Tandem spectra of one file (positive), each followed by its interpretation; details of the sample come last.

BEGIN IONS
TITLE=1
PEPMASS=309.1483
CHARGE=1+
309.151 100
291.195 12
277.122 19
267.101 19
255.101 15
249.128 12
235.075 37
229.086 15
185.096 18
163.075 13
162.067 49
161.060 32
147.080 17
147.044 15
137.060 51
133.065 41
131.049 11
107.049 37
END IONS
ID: Neutral losses: CH4O to 277.122, C3H6 to 267.101, C2H4O2 to 249.128. Candidate ion formulas, none certain: C20H21O3+, score 0.90. If C20H21O3+: fragment formulas: 277.122 C19H17O2+, 267.101 C17H15O3+, 255.101 C16H15O3+, 235.075 C16H11O2+, 229.086 C14H13O3+, 185.096 C13H13O+, 163.075 C10H11O2+, 161.060 C10H9O2+, 147.080 C10H11O+, 147.044 C9H7O2+, 137.060 C8H9O2+, 133.065 C9H9O+, 131.049 C9H7O+, 107.049 C7H7O+. RT 4.4 min.

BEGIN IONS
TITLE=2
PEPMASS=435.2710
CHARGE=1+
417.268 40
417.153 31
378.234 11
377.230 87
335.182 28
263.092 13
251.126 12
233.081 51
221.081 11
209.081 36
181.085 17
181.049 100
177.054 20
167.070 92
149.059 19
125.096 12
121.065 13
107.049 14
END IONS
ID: Low-mass fragments fit 125.096 C8H13O+, 121.065 C8H9O+, 107.049 C7H7O+. RT 4.4 min.

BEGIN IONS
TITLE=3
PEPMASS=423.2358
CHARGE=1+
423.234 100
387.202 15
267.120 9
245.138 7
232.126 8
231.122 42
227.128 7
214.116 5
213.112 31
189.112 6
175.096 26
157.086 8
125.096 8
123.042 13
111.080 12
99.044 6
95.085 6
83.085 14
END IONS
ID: C21H36NaO7+; most likely C21H36O7 as [M+Na]+. No structure assigned. Estimated probability 0.75. RT 4.3 min.
Peaks: 83.085 C6H11+; 95.085 C7H11+; 99.044 C5H7O2+; 111.080 C7H11O+; 123.042 C5H8NaO2+; 125.096 C8H13O+; 157.086 C8H13O3+; 175.096 C8H15O4+; 189.112 C9H17O4+; 213.112 C11H17O4+; 227.128 C12H19O4+; 231.122 C11H19O5+; 245.138 C12H21O5+; 267.120 C12H20NaO5+; 423.234 precursor

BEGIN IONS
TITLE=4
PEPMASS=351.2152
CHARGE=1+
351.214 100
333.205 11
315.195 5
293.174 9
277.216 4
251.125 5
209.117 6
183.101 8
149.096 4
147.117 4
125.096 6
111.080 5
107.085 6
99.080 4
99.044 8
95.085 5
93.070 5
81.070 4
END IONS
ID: Neutral losses: H2O to 333.205, 2 H2O to 315.195, C2H2O3 to 277.216. Candidate ion formulas, none certain: C20H31O5+, score 0.89. If C20H31O5+: assigned ions: 333.205 C20H29O4+, 315.195 C20H27O3+, 293.174 C17H25O4+, 277.216 C18H29O2+, 209.117 C12H17O3+, 183.101 C10H15O3+, 149.096 C10H13O+, 147.117 C11H15+, 125.096 C8H13O+, 111.080 C7H11O+, 107.085 C8H11+, 99.080 C6H11O+, 99.044 C5H7O2+, 95.085 C7H11+, 93.070 C7H9+, 81.070 C6H9+. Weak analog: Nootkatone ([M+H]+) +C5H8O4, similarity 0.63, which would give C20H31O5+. RT 4.4 min.

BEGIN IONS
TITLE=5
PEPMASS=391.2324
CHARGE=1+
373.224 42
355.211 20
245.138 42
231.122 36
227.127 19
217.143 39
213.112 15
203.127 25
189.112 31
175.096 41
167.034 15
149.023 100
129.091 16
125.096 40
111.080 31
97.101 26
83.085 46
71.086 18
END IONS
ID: Best ion formula, uncertain: C19H35O8+. RT 4.3 min.
Peaks: 71.086 C5H11+; 83.085 C6H11+; 97.101 C7H13+; 111.080 C7H11O+; 125.096 C8H13O+; 129.091 C7H13O2+; 149.023 C8H5O3+; 167.034 C8H7O4+; 175.096 C8H15O4+; 189.112 C9H17O4+; 203.127 C10H19O4+; 213.112 C11H17O4+; 217.143 C11H21O4+; 227.127 C12H19O4+; 231.122 C11H19O5+; 245.138 C12H21O5+; 355.211 C19H31O6+ (2 H2O lost)

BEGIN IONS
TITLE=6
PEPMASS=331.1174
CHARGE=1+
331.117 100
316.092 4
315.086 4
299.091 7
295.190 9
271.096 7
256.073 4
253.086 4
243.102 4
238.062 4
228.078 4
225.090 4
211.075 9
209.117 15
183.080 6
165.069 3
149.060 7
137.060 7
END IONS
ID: C18H19O6+; most likely C18H18O6 as [M+H]+. No structure assigned. Estimated probability 0.87. RT 4.3 min.
Peaks: 137.060 C8H9O2+; 149.060 C9H9O2+; 165.069 C13H9+; 183.080 C13H11O+; 211.075 C14H11O2+; 225.090 C15H13O2+; 228.078 C14H12O3+•; 238.062 C15H10O3+•; 243.102 C15H15O3+ (C3H4O3 lost); 253.086 C16H13O3+ (C2H6O3 lost); 256.073 C15H12O4+•; 271.096 C16H15O4+ (C2H4O2 lost); 299.091 C17H15O5+ (CH4O lost); 315.086 C17H15O6+ (CH4 lost); 331.117 precursor

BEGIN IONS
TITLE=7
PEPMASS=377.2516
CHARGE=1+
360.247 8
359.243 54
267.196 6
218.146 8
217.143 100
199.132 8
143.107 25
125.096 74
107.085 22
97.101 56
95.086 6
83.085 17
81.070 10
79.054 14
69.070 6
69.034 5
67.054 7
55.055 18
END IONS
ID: Best ion formula, uncertain: C19H37O7+. RT 4.4 min.
Peaks: 55.055 C4H7+; 67.054 C5H7+; 69.034 C4H5O+; 69.070 C5H9+; 79.054 C6H7+; 81.070 C6H9+; 83.085 C6H11+; 95.086 C7H11+; 97.101 C7H13+; 107.085 C8H11+; 125.096 C8H13O+; 143.107 C8H15O2+; 199.132 C11H19O3+; 217.143 C11H21O4+; 267.196 C16H27O3+; 359.243 C19H35O6+ (H2O lost)

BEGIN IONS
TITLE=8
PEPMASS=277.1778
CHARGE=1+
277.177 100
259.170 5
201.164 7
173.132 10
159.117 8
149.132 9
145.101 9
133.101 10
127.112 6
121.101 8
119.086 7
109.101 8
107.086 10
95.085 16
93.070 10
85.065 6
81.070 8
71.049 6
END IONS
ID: Low-mass fragments fit 173.132 C13H17+, 159.117 C12H15+, 149.132 C11H17+, 145.101 C11H13+, 127.112 C8H15O+, 121.101 C9H13+, 109.101 C8H13+, 107.086 C8H11+, 95.085 C7H11+, 93.070 C7H9+, 85.065 C5H9O+, 81.070 C6H9+, 71.049 C4H7O+. RT 4.4 min.

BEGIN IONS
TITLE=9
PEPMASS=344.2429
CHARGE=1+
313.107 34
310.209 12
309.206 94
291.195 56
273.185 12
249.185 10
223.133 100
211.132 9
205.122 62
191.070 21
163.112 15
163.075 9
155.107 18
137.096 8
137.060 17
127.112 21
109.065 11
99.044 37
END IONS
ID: C18H34NO5+; most likely C18H30O5 as [M+NH4]+. No structure assigned. Estimated probability 0.91. RT 4.5 min.
Peaks: 99.044 C5H7O2+; 109.065 C7H9O+; 127.112 C8H15O+; 137.060 C8H9O2+; 137.096 C9H13O+; 155.107 C9H15O2+; 163.075 C10H11O2+; 163.112 C11H15O+; 211.132 C12H19O3+; 249.185 C16H25O2+ (C2H9NO3 lost); 273.185 C18H25O2+ (H9NO3 lost); 291.195 C18H27O3+ (2 H2O + NH3 lost); 309.206 C18H29O4+ (H2O + NH3 lost)

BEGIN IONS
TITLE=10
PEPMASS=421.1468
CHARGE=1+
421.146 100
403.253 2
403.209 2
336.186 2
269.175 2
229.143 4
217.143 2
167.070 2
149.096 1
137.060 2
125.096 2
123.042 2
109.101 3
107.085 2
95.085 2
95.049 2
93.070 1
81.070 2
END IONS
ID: Best ion formula, uncertain: C19H26NaO9+. Estimated probability 0.59. RT 4.4 min.
Peaks: 81.070 C6H9+; 93.070 C7H9+; 95.049 C6H7O+; 95.085 C7H11+; 107.085 C8H11+; 109.101 C8H13+; 123.042 C5H8NaO2+; 125.096 C8H13O+; 137.060 C8H9O2+; 149.096 C10H13O+; 167.070 C9H11O3+; 217.143 C11H21O4+; 229.143 C12H21O4+; 269.175 C15H25O4+; 421.146 precursor

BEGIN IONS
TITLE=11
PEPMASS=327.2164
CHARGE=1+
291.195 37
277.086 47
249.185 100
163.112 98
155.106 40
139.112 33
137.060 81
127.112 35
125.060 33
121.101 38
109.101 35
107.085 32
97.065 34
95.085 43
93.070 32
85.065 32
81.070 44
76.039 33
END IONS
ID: C18H31O5+; most likely C18H30O5 as [M+H]+. No structure assigned. Estimated probability 0.89. RT 4.4 min.
Peaks: 81.070 C6H9+; 85.065 C5H9O+; 93.070 C7H9+; 95.085 C7H11+; 97.065 C6H9O+; 107.085 C8H11+; 109.101 C8H13+; 121.101 C9H13+; 125.060 C7H9O2+; 127.112 C8H15O+; 137.060 C8H9O2+; 139.112 C9H15O+; 155.106 C9H15O2+; 163.112 C11H15O+; 249.185 C16H25O2+ (C2H6O3 lost); 291.195 C18H27O3+ (2 H2O lost)

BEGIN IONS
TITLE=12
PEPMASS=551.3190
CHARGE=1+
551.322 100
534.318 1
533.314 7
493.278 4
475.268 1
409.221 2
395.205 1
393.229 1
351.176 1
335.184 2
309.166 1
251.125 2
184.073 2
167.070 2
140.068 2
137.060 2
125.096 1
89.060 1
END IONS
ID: Low-mass fragments fit 137.060 C8H9O2+, 125.096 C8H13O+, 89.060 C4H9O2+. RT 4.4 min.

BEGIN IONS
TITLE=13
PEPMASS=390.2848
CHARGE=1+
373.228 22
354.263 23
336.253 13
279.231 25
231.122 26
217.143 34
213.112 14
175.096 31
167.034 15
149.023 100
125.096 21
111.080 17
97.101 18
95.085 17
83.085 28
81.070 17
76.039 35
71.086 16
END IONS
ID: C20H40NO6+; most likely C20H39NO6 as [M+H]+. No structure assigned. A better scan would help confirm this. Estimated probability 0.75. RT 4.3 min.
Peaks: 71.086 C5H11+; 76.039 C2H6NO2+; 81.070 C6H9+; 83.085 C6H11+; 95.085 C7H11+; 97.101 C7H13+; 111.080 C7H11O+; 125.096 C8H13O+; 149.023 C8H5O3+; 167.034 C8H7O4+; 175.096 C8H15O4+; 213.112 C11H17O4+; 217.143 C11H21O4+; 231.122 C11H19O5+; 279.231 C18H31O2+; 336.253 C20H34NO3+ (3 H2O lost); 354.263 C20H36NO4+ (2 H2O lost)

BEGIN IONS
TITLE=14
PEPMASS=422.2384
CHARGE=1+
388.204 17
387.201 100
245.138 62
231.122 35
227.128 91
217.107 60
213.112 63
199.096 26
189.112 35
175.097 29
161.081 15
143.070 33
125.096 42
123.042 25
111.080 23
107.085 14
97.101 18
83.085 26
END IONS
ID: Best ion formula, uncertain: C19H36NO9+. RT 4.3 min.
Peaks: 83.085 C6H11+; 97.101 C7H13+; 107.085 C8H11+; 111.080 C7H11O+; 125.096 C8H13O+; 143.070 C7H11O3+; 161.081 C7H13O4+; 175.097 C8H15O4+; 189.112 C9H17O4+; 199.096 C10H15O4+; 213.112 C11H17O4+; 217.107 C10H17O5+; 227.128 C12H19O4+; 231.122 C11H19O5+; 245.138 C12H21O5+; 387.201 C19H31O8+ (H2O + NH3 lost)

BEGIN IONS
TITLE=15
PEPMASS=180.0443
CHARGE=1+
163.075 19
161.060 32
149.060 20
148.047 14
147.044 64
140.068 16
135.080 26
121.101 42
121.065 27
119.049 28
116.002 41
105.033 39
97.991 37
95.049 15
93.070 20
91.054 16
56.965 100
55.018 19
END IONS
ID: Reads as calcium adduct ion (CaC6H10N3O+). A better scan would help confirm this. Estimated probability 0.92. RT 4.4 min.

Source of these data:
Source given for the study: built environment
MS platform: Q Exactive
Run details: extract: 50% ethanol; setting: office building; surface location: fridge handle; material: metal surface swab; method: C18 positive ESI Q Exactive Plus
Dataset: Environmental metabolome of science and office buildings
Tags: built environment
